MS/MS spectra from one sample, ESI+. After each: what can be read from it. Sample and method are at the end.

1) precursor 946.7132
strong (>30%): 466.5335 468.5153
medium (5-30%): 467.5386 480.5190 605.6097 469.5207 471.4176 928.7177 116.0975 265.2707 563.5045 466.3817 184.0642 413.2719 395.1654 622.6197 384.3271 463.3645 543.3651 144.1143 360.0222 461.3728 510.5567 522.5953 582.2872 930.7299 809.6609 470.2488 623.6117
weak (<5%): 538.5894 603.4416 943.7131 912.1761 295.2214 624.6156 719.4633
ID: Tentatively the lipid Hex2Cer 40:1;O2 (C52H99NO13, [M+H]+). A better scan would help confirm this. tR 10.1 min.
Peaks:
m/z 563.5045 C36H67O4+
m/z 538.5894 C36H76NO+
m/z 522.5953 C36H76N+
m/z 471.4176 C32H55O2+
m/z 468.5153 C31H66NO+
m/z 466.5335 C32H68N+
m/z 413.2719 C19H41O9+
m/z 384.3271 C26H42NO+

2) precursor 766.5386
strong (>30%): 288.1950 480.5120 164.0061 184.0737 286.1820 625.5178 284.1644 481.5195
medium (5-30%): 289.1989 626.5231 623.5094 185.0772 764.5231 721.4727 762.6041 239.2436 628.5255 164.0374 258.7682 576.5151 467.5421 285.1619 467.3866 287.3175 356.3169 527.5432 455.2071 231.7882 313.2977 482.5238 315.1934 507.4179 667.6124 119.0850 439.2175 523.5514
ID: Tentative composition C43H77NO8P+. Likely class: Glycerophospholipids. tR 10.1 min.
Peaks:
m/z 626.5231 C37H73NO4P+
m/z 625.5178 C41H69O4+
m/z 576.5151 C40H66NO+
m/z 527.5432 C37H69N+•
m/z 480.5120 C32H66NO+
m/z 455.2071 C22H34NO7P+•
m/z 356.3169 C21H42NO3+
m/z 288.1950 C18H26NO2+
m/z 284.1644 C18H22NO2+
m/z 184.0737 C5H15NO4P+
m/z 119.0850 C9H11+

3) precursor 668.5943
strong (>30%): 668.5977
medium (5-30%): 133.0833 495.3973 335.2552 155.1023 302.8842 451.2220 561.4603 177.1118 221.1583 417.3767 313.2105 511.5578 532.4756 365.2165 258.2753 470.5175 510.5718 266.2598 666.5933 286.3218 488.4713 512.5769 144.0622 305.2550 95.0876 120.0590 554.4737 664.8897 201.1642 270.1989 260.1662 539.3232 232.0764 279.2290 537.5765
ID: Tentative composition C42H79NNaO3+. Another ion of the same compound would help confirm this. Some main peaks are unassigned, so the spectrum may be mixed. tR 10.2 min.

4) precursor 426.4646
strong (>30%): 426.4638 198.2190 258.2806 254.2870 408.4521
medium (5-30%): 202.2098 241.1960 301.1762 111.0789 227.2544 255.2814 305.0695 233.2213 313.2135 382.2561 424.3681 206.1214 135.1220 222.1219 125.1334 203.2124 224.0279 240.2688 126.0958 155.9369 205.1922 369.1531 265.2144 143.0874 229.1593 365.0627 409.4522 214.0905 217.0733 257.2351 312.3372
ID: Tentative composition C28H60NO+. A better scan would help confirm this. Some main peaks are unassigned, so the spectrum may be mixed. tR 10.5 min.

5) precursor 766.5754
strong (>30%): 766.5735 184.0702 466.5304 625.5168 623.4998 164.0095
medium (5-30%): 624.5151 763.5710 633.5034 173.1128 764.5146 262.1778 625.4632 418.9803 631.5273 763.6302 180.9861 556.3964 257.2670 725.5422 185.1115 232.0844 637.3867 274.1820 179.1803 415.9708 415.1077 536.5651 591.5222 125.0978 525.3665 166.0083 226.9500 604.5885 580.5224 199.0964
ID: Tentative composition C44H81NO7P+. tR 10.5 min.

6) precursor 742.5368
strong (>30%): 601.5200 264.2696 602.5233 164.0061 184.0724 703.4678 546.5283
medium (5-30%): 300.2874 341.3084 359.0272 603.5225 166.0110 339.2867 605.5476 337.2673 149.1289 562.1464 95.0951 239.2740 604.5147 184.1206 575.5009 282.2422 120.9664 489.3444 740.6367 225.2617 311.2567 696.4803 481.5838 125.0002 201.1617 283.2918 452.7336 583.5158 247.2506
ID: Tentative composition C41H77NO8P+. Likely class: Glycerophospholipids. tR 10.6 min.
Peaks:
m/z 605.5476 C39H73O4+
m/z 602.5233 C35H73NO4P+
m/z 601.5200 C39H69O4+
m/z 575.5009 C37H67O4+
m/z 341.3084 C24H39N+•
m/z 311.2567 C19H35O3+
m/z 300.2874 C18H38NO2+
m/z 282.2422 C17H32NO2+
m/z 264.2696 C18H34N+
m/z 239.2740 C17H35+
m/z 184.0724 C5H15NO4P+
m/z 125.0002 C2H6O4P+

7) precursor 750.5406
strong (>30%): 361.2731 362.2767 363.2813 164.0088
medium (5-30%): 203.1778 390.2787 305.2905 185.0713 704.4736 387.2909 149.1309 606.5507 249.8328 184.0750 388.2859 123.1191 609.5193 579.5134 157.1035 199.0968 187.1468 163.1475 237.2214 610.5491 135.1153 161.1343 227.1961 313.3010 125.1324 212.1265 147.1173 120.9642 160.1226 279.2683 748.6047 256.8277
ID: Tentative composition C43H77NO7P+. Likely class: Glycerophospholipids. tR 10.6 min.
Peaks:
m/z 704.4736 C41H69O7P+•
m/z 388.2859 C24H38NO3+
m/z 387.2909 C25H39O3+
m/z 361.2731 C23H37O3+
m/z 279.2683 C19H35O+
m/z 237.2214 C16H29O+
m/z 212.1265 C11H18NO3+
m/z 203.1778 C15H23+
m/z 199.0968 C10H15O4+
m/z 187.1468 C14H19+
m/z 184.0750 C12H10NO+
m/z 163.1475 C12H19+
m/z 147.1173 C11H15+
m/z 125.1324 C9H17+

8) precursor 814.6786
strong (>30%): 184.0757 616.6039 634.6154 264.2687 617.6038
medium (5-30%): 797.6719 812.6635 252.2695 618.6086 635.6193 605.6113 282.2794 796.6794 110.0906 811.6653 213.0021 135.1202 428.4868 367.1141 605.6568 265.2513 604.6030 493.3965 770.7017 619.6408 636.6171 104.1072 145.0467 307.2340 616.7488 674.6011 751.5488 250.2514 265.0058 533.4368 588.6212
ID: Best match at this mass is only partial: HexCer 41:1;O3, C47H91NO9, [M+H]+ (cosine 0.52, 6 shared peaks). Formula: undetermined. Losses from the precursor: C6H12O6 to 634.6154. By mass alone: 104.1072 C5H14NO+. tR 10.6 min.

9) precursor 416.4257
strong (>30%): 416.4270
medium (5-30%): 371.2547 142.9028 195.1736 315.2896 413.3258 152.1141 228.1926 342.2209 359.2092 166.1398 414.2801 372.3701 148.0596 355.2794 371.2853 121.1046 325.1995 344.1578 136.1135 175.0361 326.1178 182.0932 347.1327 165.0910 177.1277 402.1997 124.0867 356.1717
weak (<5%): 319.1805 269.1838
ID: Tentative composition C29H54N+. tR 10.8 min.

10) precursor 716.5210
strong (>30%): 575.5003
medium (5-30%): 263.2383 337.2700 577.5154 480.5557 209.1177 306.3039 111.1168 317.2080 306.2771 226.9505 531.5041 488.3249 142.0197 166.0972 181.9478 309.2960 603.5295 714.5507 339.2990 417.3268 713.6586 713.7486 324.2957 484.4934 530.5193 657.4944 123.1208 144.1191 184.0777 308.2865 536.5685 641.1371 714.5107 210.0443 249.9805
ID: Tentative composition C39H75NO8P+. tR 10.9 min.

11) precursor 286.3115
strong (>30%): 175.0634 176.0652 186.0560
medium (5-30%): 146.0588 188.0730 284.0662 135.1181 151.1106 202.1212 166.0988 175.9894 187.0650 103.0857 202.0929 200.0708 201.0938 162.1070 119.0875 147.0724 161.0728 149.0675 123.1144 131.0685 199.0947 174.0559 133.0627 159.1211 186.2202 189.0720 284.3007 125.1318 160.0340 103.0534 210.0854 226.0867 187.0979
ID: Tentative composition C18H40NO+. A better scan would help confirm this. Some main peaks are unassigned, so the spectrum may be mixed. tR 10.9 min.

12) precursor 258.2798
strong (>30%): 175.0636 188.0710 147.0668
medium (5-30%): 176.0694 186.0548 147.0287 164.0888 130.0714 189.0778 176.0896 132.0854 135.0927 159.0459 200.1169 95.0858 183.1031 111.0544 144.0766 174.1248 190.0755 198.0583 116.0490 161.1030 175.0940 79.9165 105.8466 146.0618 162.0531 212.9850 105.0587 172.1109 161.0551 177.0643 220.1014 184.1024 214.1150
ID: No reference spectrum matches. Formula: undetermined. tR 11.2 min.

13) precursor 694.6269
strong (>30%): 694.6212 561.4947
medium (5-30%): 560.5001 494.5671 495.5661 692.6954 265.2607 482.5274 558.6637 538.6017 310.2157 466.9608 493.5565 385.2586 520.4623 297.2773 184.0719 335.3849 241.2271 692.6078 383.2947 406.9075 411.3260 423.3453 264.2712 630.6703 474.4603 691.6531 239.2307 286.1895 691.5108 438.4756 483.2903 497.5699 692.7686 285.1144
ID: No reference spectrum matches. Ranked ion formulas (unconfirmed): C42H84N3O2S+, score 0.24. tR 11.2 min.

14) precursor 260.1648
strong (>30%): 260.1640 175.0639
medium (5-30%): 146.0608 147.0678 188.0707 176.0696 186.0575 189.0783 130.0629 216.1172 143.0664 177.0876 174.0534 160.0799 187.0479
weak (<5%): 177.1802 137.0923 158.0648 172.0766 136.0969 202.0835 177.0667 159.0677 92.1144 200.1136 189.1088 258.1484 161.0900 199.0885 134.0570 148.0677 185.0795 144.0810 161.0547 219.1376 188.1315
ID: The ion is C16H22NO2+. A better scan would help confirm this. tR 11.2 min.

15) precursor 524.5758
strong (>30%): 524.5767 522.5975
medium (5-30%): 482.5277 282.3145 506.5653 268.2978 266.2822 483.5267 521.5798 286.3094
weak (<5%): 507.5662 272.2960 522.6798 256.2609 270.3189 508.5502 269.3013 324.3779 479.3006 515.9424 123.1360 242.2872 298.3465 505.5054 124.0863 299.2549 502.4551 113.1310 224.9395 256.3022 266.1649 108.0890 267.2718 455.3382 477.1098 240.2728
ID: Tentative composition C35H74NO+. tR 11.8 min.

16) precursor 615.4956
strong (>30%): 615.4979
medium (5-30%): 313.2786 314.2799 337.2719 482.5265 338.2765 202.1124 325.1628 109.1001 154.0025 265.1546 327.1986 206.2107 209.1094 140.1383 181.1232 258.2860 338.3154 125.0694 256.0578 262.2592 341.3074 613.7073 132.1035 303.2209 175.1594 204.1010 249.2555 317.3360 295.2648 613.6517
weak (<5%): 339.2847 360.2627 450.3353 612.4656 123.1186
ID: The ion is C37H68NaO5+. Another ion of the same compound would help confirm this. tR 11.9 min.

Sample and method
Organism listed for the study: Pseudomonas aeruginosa group
MS platform: maXis
Setting: pH 5.5
Material: sputum culture in artificial CF medium
Health: cystic fibrosis
Data set: WinCF pH Experiments
Keywords: cystic fibrosis
Repository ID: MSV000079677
